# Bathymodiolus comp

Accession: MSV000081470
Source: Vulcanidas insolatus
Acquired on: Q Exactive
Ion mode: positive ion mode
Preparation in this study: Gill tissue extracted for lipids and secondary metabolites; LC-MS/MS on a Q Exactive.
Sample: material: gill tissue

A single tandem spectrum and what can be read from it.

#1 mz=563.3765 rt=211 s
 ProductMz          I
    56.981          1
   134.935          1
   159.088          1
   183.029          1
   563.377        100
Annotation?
Composition C27H56NaO10+; not identified further. Another ion of the same compound would help confirm this.
